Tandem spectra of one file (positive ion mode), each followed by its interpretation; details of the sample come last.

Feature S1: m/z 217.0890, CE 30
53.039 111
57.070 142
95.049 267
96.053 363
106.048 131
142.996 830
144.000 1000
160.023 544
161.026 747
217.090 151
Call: Reads as magnesium adduct ion (MgC4H16N3O4Na+). RT = 6.9 min

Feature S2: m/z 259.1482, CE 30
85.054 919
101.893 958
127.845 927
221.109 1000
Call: Composition C12H23N2O2S+; not identified further. This scan alone may not settle the call. Much of the strong signal is not assigned to this ion. RT = 6.8 min

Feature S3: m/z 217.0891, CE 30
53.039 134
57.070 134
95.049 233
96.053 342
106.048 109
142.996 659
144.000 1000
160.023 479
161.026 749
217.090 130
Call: Reads as magnesium adduct ion (MgC4H16N3O4Na+). RT = 7.2 min

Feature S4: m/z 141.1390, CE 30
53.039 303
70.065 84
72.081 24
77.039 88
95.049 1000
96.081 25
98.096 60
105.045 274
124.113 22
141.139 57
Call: Ion C8H17N2+, likely [M+H]+ of C8H16N2; structure open. Much of the strong signal is not assigned to this ion. The spectrum may be mixed. RT = 6.9 min

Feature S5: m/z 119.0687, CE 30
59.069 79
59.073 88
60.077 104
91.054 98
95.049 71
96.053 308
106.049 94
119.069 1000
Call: Unassigned. RT = 6.9 min

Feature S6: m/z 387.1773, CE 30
108.045 1000 C6H6NO+
126.055 103 C6H8NO2+
147.081 418 C10H11O+
151.051 310 C7H7N2O2+
164.107 218 C10H14NO+
207.113 583 C11H15N2O2+
270.098 340 C12H16NO6+
288.108 558 C12H18NO7+ loss of C5H9NO
331.113 172 C13H19N2O8+ loss of C4H8
387.177 926 precursor
Call: Tentative composition C17H27N2O8+. RT = 7.0 min

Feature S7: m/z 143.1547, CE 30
53.039 155 C4H5+ loss of C4H14N2
58.089 115
72.081 181 C4H10N+ loss of C4H9N
73.882 144
77.999 112
100.112 1000 C6H14N+ loss of C2H5N
Call: Ion C8H19N2+, likely [M+H]+ of C8H18N2; structure open. RT = 7.2 min

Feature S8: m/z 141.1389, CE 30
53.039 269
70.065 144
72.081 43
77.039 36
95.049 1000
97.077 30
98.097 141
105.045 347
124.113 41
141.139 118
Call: Ion C8H17N2+, likely [M+H]+ of C8H16N2; structure open. Much of the strong signal is not assigned to this ion. The spectrum may be mixed. RT = 7.2 min

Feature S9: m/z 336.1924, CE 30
69.070 21
75.056 168 C2H7N2O+
86.097 327 C5H12N+
120.081 257 C8H10N+
143.118 1000 C7H15N2O+
166.087 294 C9H12NO2+
171.113 224 C8H15N2O2+
Call: [M+H]+ of C17H25N3O4; a weak lead is Gly-Leu-Phe, CC(C)CC(NC(=O)CN)C(=O)NC(Cc1ccccc1)C(=O)O or something close to it. RT = 6.9 min.
Ranked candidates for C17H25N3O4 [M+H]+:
Gly-Ile-Phe, CCC(C)C(NC(=O)CN)C(=O)NC(Cc1ccccc1)C(=O)O (0.22)
Gly-Leu-Phe, CC(C)CC(NC(=O)CN)C(=O)NC(Cc1ccccc1)C(=O)O (0.19)
not listed (0.59)

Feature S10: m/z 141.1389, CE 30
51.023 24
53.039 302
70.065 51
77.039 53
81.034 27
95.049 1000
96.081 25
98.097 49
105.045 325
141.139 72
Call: Ion C8H17N2+, likely [M+H]+ of C8H16N2; structure open. Much of the strong signal is not assigned to this ion. The spectrum may be mixed. RT = 6.8 min

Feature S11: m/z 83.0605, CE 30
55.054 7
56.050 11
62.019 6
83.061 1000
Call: Ion C4H7N2+, likely [M+H]+ of C4H6N2; structure open. RT = 7.2 min

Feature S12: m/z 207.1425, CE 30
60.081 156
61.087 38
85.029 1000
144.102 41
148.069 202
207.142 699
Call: Mass differences fit C3H9N to 148.069. RT = 7.2 min

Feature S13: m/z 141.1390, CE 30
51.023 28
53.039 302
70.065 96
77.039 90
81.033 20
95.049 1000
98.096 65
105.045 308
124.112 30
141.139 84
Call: Ion C8H17N2+, likely [M+H]+ of C8H16N2; structure open. Much of the strong signal is not assigned to this ion. The spectrum may be mixed. RT = 7.0 min

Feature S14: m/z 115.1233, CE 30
55.055 145 C4H7+ loss of C2H8N2
72.081 1000 C4H10N+ loss of C2H5N
98.096 77 C6H12N+ loss of NH3
115.123 54 precursor
Call: Ion C6H15N2+, likely [M+H]+ of C6H14N2; structure open. RT = 7.2 min.
Ranked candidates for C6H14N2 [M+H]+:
2,4,5-trimethylimidazolidine, CC1NC(C)C(C)N1 (0.04)
2-methyl-1,3-diazepane, CC1NCCCCN1 (0.04)
N'-ethenylbutane-1,4-diamine, C=CNCCCCN (0.04)
2-(aziridin-1-yl)-2-methylpropan-1-amine, CC(C)(CN)N1CC1 (0.03)
not listed (0.85)

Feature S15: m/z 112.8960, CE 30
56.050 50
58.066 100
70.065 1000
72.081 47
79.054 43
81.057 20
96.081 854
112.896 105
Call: Unassigned. The spectrum may be mixed. RT = 7.2 min

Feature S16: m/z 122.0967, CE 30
52.031 7
94.066 13 C6H8N+ loss of C2H4
104.071 11
122.097 1000 precursor
Call: Ion C8H12N+, likely [M+H]+ of C8H11N; structure open. RT = 6.9 min.
Ranked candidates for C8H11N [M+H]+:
N-ethylaniline, CCNc1ccccc1 (0.21)
2-Ethylaniline, CCc1ccccc1N (0.21)
4-ethylaniline, CCc1ccc(N)cc1 (0.15)
not listed (0.43)

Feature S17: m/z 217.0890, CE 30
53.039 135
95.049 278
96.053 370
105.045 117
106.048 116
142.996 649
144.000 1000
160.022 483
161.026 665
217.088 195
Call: Reads as magnesium adduct ion (MgC4H16N3O4Na+). RT = 7.1 min

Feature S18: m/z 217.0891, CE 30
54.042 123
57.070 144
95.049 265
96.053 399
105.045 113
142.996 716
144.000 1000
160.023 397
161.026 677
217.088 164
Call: Reads as magnesium adduct ion (MgC4H16N3O4Na+). RT = 7.0 min

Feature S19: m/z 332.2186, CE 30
60.045 30
86.097 277 C5H12N+
87.055 43 C3H7N2O+
128.107 39
173.129 1000 C8H17N2O2+
200.981 23
201.124 235 C9H17N2O3+
202.846 26
Call: [M+H]+ of C15H29N3O5; a weak lead is Ser-Ile-Leu, CCC(C)C(NC(=O)C(N)CO)C(=O)NC(CC(C)C)C(=O)O or something close to it. RT = 7.0 min.
Ranked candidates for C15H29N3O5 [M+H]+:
Ser-Ile-Ile, CCC(C)C(NC(=O)C(NC(=O)C(N)CO)C(C)CC)C(=O)O (0.16)
Ser-Ile-Leu, CCC(C)C(NC(=O)C(N)CO)C(=O)NC(CC(C)C)C(=O)O (0.10)
Ser-Leu-Leu, CC(C)CC(NC(=O)C(CC(C)C)NC(=O)C(N)CO)C(=O)O (0.04)
Ser-Leu-Ile, CCC(C)C(NC(=O)C(CC(C)C)NC(=O)C(N)CO)C(=O)O (0.04)
not listed (0.66)

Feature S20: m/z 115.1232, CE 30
55.055 137 C4H7+ loss of C2H8N2
72.081 1000 C4H10N+ loss of C2H5N
86.084 46
98.096 52 C6H12N+ loss of NH3
115.123 29 precursor
Call: Ion C6H15N2+, likely [M+H]+ of C6H14N2; structure open. RT = 6.9 min.
Ranked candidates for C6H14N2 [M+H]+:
2,4,5-trimethylimidazolidine, CC1NC(C)C(C)N1 (0.04)
2-methyl-1,3-diazepane, CC1NCCCCN1 (0.04)
N'-ethenylbutane-1,4-diamine, C=CNCCCCN (0.04)
2-(aziridin-1-yl)-2-methylpropan-1-amine, CC(C)(CN)N1CC1 (0.03)
not listed (0.85)

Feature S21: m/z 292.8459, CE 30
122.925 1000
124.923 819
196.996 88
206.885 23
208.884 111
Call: Reads as inorganic or metal-containing ion. RT = 7.1 min

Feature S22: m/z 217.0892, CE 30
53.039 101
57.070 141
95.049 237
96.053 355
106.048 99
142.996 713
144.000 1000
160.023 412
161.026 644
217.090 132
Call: Reads as magnesium adduct ion (MgC4H16N3O4Na+). RT = 7.1 min

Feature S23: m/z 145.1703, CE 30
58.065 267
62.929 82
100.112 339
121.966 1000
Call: Tentative composition C8H21N2+. The spectrum may be mixed. RT = 7.1 min

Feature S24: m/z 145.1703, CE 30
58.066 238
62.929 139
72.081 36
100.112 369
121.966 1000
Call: Tentative composition C8H21N2+. Much of the strong signal is not assigned to this ion. The spectrum may be mixed. RT = 7.2 min

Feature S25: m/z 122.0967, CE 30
58.065 65 C3H8N+ loss of C5H4
79.055 15 C6H7+ loss of C2H5N
94.065 25 C6H8N+ loss of C2H4
122.097 1000 precursor
Call: Ion C8H12N+, likely [M+H]+ of C8H11N; structure open. RT = 7.1 min.
Ranked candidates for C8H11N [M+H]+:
1-cyclopropyl-N-methylbuta-2,3-dien-1-imine, C=C=CC(=NC)C1CC1 (0.14)
N-ethylaniline, CCNc1ccccc1 (0.07)
not listed (0.79)

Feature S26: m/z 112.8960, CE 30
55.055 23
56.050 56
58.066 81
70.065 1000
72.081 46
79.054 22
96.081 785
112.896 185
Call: No confident match or formula. The spectrum may be mixed. RT = 7.0 min

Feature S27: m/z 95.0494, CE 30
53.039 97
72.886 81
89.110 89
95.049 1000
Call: Tentative composition C6H7O+. RT = 7.1 min

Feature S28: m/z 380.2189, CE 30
63.978 35
72.081 366 C4H10N+
117.985 43
136.076 1000 C8H10NO+
137.972 35
201.984 45
235.145 565 C13H19N2O2+
263.139 185 C14H19N2O3+
281.150 163 C14H21N2O4+ loss of C5H9NO
375.696 46
Call: [M+H]+ of C19H29N3O5; a weak lead is Val-tyr-val, CC(C)C(N)C(=O)NC(Cc1ccc(O)cc1)C(=O)NC(C(=O)O)C(C)C or something close to it. RT = 7.0 min.
Ranked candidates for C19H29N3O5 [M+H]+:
Val-tyr-val, CC(C)C(N)C(=O)NC(Cc1ccc(O)cc1)C(=O)NC(C(=O)O)C(C)C (0.60)
Tyr-Val-Val, CC(C)C(NC(=O)C(NC(=O)C(N)Cc1ccc(O)cc1)C(C)C)C(=O)O (0.03)
not listed (0.37)

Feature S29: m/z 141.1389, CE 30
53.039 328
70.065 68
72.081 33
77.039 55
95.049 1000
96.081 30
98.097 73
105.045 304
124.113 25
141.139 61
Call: Ion C8H17N2+, likely [M+H]+ of C8H16N2; structure open. Much of the strong signal is not assigned to this ion. The spectrum may be mixed. RT = 7.0 min

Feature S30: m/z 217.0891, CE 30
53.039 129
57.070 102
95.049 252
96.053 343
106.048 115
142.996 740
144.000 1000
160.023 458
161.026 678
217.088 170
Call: Reads as magnesium adduct ion (MgC4H16N3O4Na+). RT = 7.0 min

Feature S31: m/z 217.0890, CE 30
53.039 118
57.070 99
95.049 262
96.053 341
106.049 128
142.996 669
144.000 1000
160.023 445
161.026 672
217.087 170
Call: Reads as magnesium adduct ion (MgC4H16N3O4Na+). RT = 6.9 min

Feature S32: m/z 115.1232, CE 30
55.055 67 C4H7+ loss of C2H8N2
58.066 26
72.081 1000 C4H10N+ loss of C2H5N
98.096 114 C6H12N+ loss of NH3
115.123 46 precursor
Call: Ion C6H15N2+, likely [M+H]+ of C6H14N2; structure open. RT = 6.8 min.
Ranked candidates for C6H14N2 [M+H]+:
2,4,5-trimethylimidazolidine, CC1NC(C)C(C)N1 (0.04)
2-methyl-1,3-diazepane, CC1NCCCCN1 (0.04)
N'-ethenylbutane-1,4-diamine, C=CNCCCCN (0.04)
2-(aziridin-1-yl)-2-methylpropan-1-amine, CC(C)(CN)N1CC1 (0.03)
not listed (0.85)

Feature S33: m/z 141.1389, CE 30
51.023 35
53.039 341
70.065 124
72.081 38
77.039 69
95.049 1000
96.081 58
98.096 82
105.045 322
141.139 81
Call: Ion C8H17N2+, likely [M+H]+ of C8H16N2; structure open. Much of the strong signal is not assigned to this ion. The spectrum may be mixed. RT = 7.1 min

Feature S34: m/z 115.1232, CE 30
55.055 160 C4H7+ loss of C2H8N2
70.065 22
72.081 1000 C4H10N+ loss of C2H5N
98.097 88 C6H12N+ loss of NH3
115.123 59 precursor
Call: Ion C6H15N2+, likely [M+H]+ of C6H14N2; structure open. RT = 7.2 min.
Ranked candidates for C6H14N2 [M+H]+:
2,4,5-trimethylimidazolidine, CC1NC(C)C(C)N1 (0.04)
2-methyl-1,3-diazepane, CC1NCCCCN1 (0.04)
N'-ethenylbutane-1,4-diamine, C=CNCCCCN (0.04)
2-(aziridin-1-yl)-2-methylpropan-1-amine, CC(C)(CN)N1CC1 (0.03)
not listed (0.85)

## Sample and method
Organism: Homo sapiens
Mass spectrometer: Thermo Q Exactive Plus Orbitrap
Time: time point 1
Method: HILIC, positive mode
Material: jejunum lumen supernatant
Sample: factor: Time point 1
Dataset: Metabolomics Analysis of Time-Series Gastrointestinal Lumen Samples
